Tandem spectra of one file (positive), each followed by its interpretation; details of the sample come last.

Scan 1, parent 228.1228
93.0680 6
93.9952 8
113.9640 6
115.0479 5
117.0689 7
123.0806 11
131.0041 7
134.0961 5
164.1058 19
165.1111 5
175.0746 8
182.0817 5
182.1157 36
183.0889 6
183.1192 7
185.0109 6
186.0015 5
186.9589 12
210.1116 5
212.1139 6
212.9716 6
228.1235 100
Best ion formula, uncertain: C11H18NO4+. Eluted at 70 s.

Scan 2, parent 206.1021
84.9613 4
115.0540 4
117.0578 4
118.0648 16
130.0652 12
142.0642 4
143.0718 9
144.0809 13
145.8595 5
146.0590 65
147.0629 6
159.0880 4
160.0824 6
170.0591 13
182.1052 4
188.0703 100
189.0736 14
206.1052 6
No confident formula. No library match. Eluted at 84 s.

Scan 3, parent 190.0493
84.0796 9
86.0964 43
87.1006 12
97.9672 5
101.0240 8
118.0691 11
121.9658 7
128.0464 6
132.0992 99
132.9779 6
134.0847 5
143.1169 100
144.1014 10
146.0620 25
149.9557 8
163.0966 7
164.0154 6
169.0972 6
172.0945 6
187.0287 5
Best ion formula, uncertain: C10H8NO3+. This scan alone may not settle the call. Much of the strong signal is not assigned to this ion. Eluted at 59 s.

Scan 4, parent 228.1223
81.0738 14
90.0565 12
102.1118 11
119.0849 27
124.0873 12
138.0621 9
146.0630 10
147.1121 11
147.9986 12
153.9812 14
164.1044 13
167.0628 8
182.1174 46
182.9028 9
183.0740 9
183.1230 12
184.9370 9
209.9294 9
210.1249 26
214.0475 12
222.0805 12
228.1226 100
Best ion formula, uncertain: C11H18NO4+. Eluted at 64 s.

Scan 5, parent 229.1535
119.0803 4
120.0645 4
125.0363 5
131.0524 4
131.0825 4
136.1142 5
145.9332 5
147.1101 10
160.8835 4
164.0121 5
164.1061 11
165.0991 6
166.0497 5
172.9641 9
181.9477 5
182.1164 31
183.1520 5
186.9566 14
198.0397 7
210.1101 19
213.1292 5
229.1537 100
Best ion formula, uncertain: C11H21N2O3+. This scan alone may not settle the call. Eluted at 66 s.

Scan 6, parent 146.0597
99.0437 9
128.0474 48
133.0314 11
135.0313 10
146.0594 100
Composition C9H8NO+; not identified further. Eluted at 56 s.

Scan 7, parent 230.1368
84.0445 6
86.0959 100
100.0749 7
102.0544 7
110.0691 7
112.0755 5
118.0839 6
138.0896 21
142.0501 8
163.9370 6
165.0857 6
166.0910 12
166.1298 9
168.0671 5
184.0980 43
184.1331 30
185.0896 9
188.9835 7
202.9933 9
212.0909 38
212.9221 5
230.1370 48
By mass alone: 112.0755 C6H10NO+, 102.0544 C4H8NO2+, 86.0959 C5H12N+. No confident formula. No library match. Eluted at 81 s.

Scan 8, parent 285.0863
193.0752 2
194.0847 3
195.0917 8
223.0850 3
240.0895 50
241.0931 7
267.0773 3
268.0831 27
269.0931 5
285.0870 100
Best ion formula, uncertain: C15H13N2O4+. Eluted at 79 s.
Peak formulas, by exact mass: 193.0752: C13H9N2+; 195.0917: C13H11N2+; 223.0850: C14H11N2O+; 240.0895: C14H12N2O2+•; 268.0831: C15H12N2O3+•; 285.0870: precursor

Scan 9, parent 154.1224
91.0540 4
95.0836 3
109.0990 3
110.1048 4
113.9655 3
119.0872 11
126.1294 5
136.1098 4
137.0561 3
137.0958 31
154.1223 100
[M+H-H2O]+ of C9H17NO2, probably gabapentin, NCC1(CC(=O)O)CCCCC1. This scan alone may not settle the call. Eluted at 94 s.
Peak formulas, by exact mass: 91.0540: C7H7+; 137.0958: C9H13O+; 154.1223: precursor
Candidates for C9H17NO2 [M+H-H2O]+, with the chance of each: gabapentin, NCC1(CC(=O)O)CCCCC1 0.81; other 0.19

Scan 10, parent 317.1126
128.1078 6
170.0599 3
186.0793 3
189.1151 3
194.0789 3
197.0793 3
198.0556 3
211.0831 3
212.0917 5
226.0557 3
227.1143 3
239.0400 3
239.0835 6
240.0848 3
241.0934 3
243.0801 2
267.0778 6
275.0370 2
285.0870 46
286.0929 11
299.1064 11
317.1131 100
Best ion formula, uncertain: C16H17N2O5+. Eluted at 82 s.
Peak formulas, by exact mass: 170.0599: C11H8NO+; 212.0917: C10H14NO4+; 285.0870: C15H13N2O4+; 317.1131: precursor
Candidates for C16H16N2O5 [M+H]+, with the chance of each: Streptoarylpyrazole A, COC(=O)C=Cc1ccc(-n2cc[n+]([O-])c(C)c2=O)c(OC)c1 0.15; other 0.85

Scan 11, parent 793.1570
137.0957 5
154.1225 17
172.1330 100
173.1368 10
By mass alone: 172.1330 C9H18NO2+, 154.1225 C9H16NO+, 137.0957 C9H13O+. No confident formula. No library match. Eluted at 98 s.

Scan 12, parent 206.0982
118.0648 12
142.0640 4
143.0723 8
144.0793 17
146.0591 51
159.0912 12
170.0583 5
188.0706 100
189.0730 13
By mass alone: 118.0648 C8H8N+. No confident formula. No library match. Eluted at 88 s.

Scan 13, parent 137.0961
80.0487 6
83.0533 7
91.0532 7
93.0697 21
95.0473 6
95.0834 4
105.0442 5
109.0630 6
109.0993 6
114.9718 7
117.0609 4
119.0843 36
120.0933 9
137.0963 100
Composition C9H13O+; not identified further. This scan alone may not settle the call. Eluted at 96 s.
Peak formulas, by exact mass: 91.0532: C7H7+; 93.0697: C7H9+; 119.0843: C9H11+; 120.0933: C9H12+•; 137.0963: precursor

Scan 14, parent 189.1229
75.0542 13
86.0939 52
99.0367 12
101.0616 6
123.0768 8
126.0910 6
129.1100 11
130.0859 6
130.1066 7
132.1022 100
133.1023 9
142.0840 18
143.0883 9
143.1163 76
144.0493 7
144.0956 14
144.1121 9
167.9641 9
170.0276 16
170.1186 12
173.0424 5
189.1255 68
Neutral losses: CH2O2 to 143.1163. By mass alone: 144.1121 C6H14N3O+, 132.1022 C6H14NO2+, 130.0859 C6H12NO2+, 126.0910 C7H12NO+. No confident formula. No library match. Eluted at 51 s.

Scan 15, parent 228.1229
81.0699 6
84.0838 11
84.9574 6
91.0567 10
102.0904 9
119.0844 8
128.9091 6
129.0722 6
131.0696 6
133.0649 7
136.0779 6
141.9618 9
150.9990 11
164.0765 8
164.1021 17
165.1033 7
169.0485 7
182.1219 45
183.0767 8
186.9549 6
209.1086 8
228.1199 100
Neutral losses: C3H9N to 169.0485. By mass alone: 81.0699 C6H9+. No confident formula. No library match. Eluted at 71 s.

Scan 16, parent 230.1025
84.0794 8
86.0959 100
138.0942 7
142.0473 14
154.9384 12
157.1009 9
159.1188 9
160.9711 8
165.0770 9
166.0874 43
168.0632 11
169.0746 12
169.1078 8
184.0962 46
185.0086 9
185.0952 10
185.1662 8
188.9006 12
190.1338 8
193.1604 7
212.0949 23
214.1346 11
Composition C10H16NO5+; not identified further. Eluted at 78 s.

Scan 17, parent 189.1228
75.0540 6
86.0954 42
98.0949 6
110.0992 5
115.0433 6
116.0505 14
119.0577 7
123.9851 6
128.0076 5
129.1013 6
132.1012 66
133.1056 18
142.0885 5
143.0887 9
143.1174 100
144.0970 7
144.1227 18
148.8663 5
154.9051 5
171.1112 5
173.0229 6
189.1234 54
Likely Gly-Leu, CC(C)CC(NC(=O)CN)C(=O)O or a close isomer (C8H16N2O3, [M+H]+). Likely class: Carboxylic acids and derivatives. This scan alone may not settle the call. Eluted at 52 s.
Peak formulas, by exact mass: 86.0954: C5H12N+; 129.1013: C6H13N2O+; 132.1012: C6H14NO2+; 143.1174: C7H15N2O+; 189.1234: precursor
Candidates for C8H16N2O3 [M+H]+, with the chance of each: Gly-Leu, CC(C)CC(NC(=O)CN)C(=O)O 0.75; Gly-Ile, CCC(C)C(NC(=O)CN)C(=O)O 0.03; other 0.22

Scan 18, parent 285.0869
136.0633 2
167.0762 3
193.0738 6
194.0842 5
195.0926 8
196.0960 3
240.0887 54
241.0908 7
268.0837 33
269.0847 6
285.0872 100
Best ion formula, uncertain: C15H13N2O4+. Eluted at 79 s.
Peak formulas, by exact mass: 240.0887: C14H12N2O2+•; 268.0837: C15H12N2O3+•; 285.0872: precursor

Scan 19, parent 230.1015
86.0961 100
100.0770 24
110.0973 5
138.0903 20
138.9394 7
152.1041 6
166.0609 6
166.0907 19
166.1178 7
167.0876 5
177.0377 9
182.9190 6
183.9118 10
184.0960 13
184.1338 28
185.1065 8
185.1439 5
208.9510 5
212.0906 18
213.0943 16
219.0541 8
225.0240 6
Best ion formula, uncertain: C10H16NO5+. Likely class: Carboxylic acids and derivatives. Eluted at 81 s.
Peak formulas, by exact mass: 86.0961: C5H12N+; 138.0903: C8H12NO+; 184.0960: C9H14NO3+; 212.0906: C10H14NO4+

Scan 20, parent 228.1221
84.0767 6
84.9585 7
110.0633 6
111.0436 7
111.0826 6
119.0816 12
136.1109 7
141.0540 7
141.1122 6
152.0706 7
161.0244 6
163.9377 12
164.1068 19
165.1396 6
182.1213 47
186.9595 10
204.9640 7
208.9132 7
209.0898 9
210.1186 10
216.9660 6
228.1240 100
Best ion formula, uncertain: C11H18NO4+. Eluted at 69 s.

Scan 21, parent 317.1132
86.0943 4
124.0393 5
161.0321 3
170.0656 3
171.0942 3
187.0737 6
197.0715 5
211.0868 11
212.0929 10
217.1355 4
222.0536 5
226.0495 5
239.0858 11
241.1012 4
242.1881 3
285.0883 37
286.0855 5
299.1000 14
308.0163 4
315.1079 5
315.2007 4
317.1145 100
Neutral losses: C3H9NO2 to 226.0495. By mass alone: 124.0393 C6H6NO2+. No confident formula. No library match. Eluted at 81 s.

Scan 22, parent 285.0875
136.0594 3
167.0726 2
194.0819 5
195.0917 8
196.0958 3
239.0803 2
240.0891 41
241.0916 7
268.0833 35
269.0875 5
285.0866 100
Best ion formula, uncertain: C15H13N2O4+. Eluted at 80 s.
Peak formulas, by exact mass: 195.0917: C13H11N2+; 239.0803: C14H11N2O2+; 240.0891: C14H12N2O2+•; 268.0833: C15H12N2O3+•; 285.0866: precursor

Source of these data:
Organism: Homo sapiens
Mass spectrometer: maXis
Study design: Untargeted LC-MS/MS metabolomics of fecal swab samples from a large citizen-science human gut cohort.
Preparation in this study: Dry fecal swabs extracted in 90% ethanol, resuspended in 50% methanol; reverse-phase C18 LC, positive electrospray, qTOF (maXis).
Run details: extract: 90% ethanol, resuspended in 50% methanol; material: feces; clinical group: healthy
Title: AmericanGut3K dataset
Accession: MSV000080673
